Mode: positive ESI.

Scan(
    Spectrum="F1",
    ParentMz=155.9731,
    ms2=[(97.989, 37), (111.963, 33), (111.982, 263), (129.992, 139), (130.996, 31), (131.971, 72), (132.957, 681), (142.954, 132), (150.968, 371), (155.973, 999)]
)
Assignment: Likely inorganic or metal-containing ion. Estimated probability 0.80. RT 3.1 min.

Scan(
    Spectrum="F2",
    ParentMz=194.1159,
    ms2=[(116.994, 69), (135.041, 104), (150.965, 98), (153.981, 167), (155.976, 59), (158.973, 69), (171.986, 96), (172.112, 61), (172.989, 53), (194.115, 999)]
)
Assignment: Ion formula probably C11H16NO2+. This scan alone may not settle the call. RT 2.9 min.

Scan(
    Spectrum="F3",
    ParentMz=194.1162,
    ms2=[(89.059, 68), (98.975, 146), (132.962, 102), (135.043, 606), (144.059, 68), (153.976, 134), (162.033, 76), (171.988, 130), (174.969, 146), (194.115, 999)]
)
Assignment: Ion formula probably C11H16NO2+. This scan alone may not settle the call. RT 3.0 min.

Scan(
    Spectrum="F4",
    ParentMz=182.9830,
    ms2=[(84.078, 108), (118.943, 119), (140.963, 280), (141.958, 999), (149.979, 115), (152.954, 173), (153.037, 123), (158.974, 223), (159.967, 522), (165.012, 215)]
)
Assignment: Likely inorganic or metal-containing ion. This scan alone may not settle the call. Estimated probability 0.77. RT 3.0 min.

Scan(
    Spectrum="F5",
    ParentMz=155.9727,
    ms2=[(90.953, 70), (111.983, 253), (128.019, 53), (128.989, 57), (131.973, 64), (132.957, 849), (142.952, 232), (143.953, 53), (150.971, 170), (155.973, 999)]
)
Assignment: Likely inorganic or metal-containing ion. Estimated probability 0.80. RT 3.0 min.

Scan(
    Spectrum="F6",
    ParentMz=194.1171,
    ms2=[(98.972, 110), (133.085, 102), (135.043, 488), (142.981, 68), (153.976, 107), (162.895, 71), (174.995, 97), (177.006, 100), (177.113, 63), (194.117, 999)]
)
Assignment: Ion formula probably C11H16NO2+. RT 2.9 min.

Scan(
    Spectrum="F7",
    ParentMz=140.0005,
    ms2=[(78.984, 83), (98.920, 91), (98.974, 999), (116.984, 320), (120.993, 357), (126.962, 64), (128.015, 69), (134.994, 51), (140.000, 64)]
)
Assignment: Likely inorganic or metal-containing ion. Estimated probability 0.80. RT 3.0 min.

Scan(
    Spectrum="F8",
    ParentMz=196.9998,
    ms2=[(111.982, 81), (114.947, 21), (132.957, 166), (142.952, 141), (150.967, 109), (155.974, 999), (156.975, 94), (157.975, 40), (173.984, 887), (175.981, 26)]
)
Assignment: Likely inorganic or metal-containing ion. Estimated probability 0.80. RT 3.0 min.

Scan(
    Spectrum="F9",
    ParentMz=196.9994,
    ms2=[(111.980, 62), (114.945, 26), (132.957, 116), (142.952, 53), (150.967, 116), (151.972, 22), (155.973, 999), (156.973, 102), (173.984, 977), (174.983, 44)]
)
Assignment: Likely inorganic or metal-containing ion. Estimated probability 0.80. RT 2.9 min.

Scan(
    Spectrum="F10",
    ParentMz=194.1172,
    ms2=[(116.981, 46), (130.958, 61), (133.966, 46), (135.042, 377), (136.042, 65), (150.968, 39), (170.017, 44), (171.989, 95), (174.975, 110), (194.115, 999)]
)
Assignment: Ion formula probably C11H16NO2+. RT 3.0 min.

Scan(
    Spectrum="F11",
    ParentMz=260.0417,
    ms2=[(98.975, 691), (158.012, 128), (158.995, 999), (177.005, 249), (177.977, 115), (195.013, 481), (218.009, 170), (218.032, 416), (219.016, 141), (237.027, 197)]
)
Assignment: Likely calcium adduct ion: CaC8H14NO6+. Estimated probability 0.95. RT 2.8 min.

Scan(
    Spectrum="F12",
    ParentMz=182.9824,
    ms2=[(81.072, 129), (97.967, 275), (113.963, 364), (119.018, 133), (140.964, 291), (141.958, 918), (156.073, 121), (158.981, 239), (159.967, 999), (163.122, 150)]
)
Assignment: Likely inorganic or metal-containing ion. Estimated probability 0.80. RT 2.9 min.

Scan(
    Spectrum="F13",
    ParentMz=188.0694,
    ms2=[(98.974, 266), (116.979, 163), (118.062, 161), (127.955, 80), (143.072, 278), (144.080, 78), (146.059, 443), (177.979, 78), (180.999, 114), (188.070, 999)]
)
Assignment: The ion is C11H10NO2+. RT 2.8 min.

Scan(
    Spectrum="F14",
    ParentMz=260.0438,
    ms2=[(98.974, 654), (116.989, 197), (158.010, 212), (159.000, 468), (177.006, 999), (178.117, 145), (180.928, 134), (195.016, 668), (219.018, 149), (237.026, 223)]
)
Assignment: Likely calcium adduct ion: CaC8H14NO6+. Estimated probability 0.95. RT 2.8 min.

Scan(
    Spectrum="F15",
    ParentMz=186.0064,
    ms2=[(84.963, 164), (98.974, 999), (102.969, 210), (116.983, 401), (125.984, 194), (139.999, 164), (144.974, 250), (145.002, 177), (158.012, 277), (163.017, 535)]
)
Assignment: Likely calcium adduct ion: CaC6H7N2ONa+. Estimated probability 0.91. RT 3.0 min.

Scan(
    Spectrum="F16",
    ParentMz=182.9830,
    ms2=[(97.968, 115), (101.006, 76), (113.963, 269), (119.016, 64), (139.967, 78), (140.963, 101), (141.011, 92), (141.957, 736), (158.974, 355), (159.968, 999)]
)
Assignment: Likely inorganic or metal-containing ion. Estimated probability 0.80. RT 3.0 min.

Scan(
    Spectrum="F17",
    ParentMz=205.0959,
    ms2=[(98.975, 93), (132.079, 42, "C9H10N+ from *Cc1c[nH]c2ccccc12"), (144.079, 95, "C10H10N+ (loss of CH3NO2)"), (144.982, 52), (146.060, 238, "C9H8NO+ (loss of C2H5NO)"), (158.996, 48), (159.092, 106, "C10H11N2+ tryptophan immonium"), (188.069, 999, "C11H10NO2+ (loss of NH3)"), (189.074, 107), (205.095, 236, "precursor")]
)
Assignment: Likely Tryptophan, NC(Cc1c[nH]c2ccccc12)C(=O)O (C11H12N2O2, [M+H]+). Likely class: Indoles and derivatives. This scan alone may not settle the call. Estimated probability 0.73. RT 2.9 min.
Structure candidates for C11H12N2O2 [M+H]+, most likely first: 0.73 Tryptophan, NC(Cc1c[nH]c2ccccc12)C(=O)O; 0.27 other

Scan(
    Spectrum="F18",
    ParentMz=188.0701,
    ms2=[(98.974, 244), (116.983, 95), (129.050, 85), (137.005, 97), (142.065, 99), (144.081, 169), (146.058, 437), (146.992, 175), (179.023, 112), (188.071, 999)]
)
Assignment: Ion formula probably C11H10NO2+. RT 2.8 min.

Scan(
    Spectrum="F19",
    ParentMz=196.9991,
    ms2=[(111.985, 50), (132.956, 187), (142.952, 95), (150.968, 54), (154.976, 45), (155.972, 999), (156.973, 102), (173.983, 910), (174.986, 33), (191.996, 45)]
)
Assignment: Likely inorganic or metal-containing ion. Estimated probability 0.80. RT 2.9 min.

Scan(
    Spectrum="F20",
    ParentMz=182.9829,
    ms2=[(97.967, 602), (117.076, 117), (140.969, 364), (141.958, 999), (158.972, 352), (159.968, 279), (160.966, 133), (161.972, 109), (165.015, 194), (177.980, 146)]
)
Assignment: Likely inorganic or metal-containing ion. This scan alone may not settle the call. Estimated probability 0.72. RT 3.1 min.

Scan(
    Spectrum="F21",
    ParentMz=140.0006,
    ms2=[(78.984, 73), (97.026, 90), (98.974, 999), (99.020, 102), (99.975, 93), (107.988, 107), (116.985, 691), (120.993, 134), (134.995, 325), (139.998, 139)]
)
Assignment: Likely inorganic or metal-containing ion. Estimated probability 0.80. RT 3.0 min.

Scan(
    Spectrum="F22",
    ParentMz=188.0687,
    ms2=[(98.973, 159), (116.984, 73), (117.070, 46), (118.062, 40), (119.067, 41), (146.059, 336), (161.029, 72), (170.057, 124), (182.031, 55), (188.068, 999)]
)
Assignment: The ion is C11H10NO2+. This scan alone may not settle the call. RT 2.9 min.

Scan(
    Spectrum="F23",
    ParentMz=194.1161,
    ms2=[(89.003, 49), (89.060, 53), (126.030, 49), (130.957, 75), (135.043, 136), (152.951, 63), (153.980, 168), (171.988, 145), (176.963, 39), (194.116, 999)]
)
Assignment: Ion formula probably C11H16NO2+. This scan alone may not settle the call. RT 3.0 min.

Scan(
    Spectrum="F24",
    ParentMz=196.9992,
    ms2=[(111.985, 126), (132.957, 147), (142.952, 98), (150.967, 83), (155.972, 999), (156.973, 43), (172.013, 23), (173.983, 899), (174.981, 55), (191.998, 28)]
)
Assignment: Likely inorganic or metal-containing ion. Estimated probability 0.80. RT 2.9 min.

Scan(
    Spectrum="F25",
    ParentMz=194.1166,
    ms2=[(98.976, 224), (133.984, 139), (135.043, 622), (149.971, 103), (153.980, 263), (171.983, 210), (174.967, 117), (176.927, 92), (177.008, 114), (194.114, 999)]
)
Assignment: Losses from the precursor: C3H9N to 135.043. RT 2.9 min.

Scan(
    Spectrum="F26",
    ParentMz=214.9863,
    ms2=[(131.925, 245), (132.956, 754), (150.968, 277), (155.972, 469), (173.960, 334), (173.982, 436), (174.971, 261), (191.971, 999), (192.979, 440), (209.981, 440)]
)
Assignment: Likely inorganic or metal-containing ion. Estimated probability 0.80. RT 3.1 min.

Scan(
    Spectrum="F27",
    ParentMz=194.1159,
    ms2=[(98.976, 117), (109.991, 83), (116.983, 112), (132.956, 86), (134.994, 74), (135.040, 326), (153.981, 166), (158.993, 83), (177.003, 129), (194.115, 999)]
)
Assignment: Ion formula probably C11H16NO2+. This scan alone may not settle the call. RT 2.9 min.

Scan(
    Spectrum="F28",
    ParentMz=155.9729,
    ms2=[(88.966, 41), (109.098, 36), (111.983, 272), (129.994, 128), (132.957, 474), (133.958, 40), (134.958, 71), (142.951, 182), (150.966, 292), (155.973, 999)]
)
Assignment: Likely inorganic or metal-containing ion. Estimated probability 0.80. RT 3.1 min.

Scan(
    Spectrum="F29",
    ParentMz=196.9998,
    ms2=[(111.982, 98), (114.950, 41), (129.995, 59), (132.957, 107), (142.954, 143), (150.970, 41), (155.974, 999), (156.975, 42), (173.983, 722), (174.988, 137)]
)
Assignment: Likely inorganic or metal-containing ion. Estimated probability 0.80. RT 2.8 min.

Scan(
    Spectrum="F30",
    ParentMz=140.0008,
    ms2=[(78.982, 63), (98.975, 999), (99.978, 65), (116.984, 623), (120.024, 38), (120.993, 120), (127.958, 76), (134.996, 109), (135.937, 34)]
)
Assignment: Likely inorganic or metal-containing ion. Estimated probability 0.80. RT 2.9 min.

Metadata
Species: Mus musculus
Instrument: Bruker impact HD (Q-TOF)
Sample metadata: time: embryonic day 15.5
Data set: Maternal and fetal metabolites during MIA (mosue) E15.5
